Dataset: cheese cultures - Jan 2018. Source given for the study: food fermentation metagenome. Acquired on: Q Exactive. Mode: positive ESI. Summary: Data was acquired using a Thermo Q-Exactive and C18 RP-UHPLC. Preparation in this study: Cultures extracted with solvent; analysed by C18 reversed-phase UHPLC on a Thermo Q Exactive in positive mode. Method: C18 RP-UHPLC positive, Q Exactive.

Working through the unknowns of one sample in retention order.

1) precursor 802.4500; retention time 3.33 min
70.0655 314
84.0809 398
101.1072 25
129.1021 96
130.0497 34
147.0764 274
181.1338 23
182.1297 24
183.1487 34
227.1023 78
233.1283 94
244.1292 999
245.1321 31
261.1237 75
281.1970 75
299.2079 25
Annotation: [M+H]+ of C38H59N9O10; probably CC(NC(=O)C(N)CCCCN)C(=O)NC(C(=O)N1CCCC1C(=O)NC(Cc1ccc(O)cc1)C(=O)N1CCCC1C(=O)NC(CCC(N)=O)C(=O)O)C(C)C or a near isomer.
Possible structures for C38H59N9O10 [M+H]+ (probability): CC(NC(=O)C(N)CCCCN)C(=O)NC(C(=O)N1CCCC1C(=O)NC(Cc1ccc(O)cc1)C(=O)N1CCCC1C(=O)NC(CCC(N)=O)C(=O)O)C(C)C, p=71%; not listed, p=29%

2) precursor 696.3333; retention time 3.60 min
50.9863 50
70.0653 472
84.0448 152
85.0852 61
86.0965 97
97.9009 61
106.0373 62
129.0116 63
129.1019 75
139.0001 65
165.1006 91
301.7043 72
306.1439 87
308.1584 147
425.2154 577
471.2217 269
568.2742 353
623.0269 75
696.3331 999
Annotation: [M+Na]+ of C32H47N7O9; a weak lead is CC(N)C(=O)NC(C(=O)N1CCCC1C(=O)NC(Cc1ccc(O)cc1)C(=O)N1CCCC1C(=O)NC(CCC(N)=O)C(=O)O)C(C)C or something close to it. Another ion of the same compound would help confirm this.

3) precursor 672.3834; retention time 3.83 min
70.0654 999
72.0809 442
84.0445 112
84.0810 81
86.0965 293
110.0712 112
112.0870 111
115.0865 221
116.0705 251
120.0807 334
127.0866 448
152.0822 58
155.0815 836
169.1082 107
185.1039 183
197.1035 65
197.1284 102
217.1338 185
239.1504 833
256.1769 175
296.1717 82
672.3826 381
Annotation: Ion C32H50N9O7+, likely [M+H]+ of C32H49N9O7; structure open.
Possible structures for C32H49N9O7 [M+H]+ (probability): CC(C)C(N)C(=O)NC(CCCN=C(N)N)C(=O)NCC(=O)N1CCCC1C(=O)NC(Cc1ccccc1)C(=O)N1CCCC1C(=O)O, p=39%; not listed, p=61%
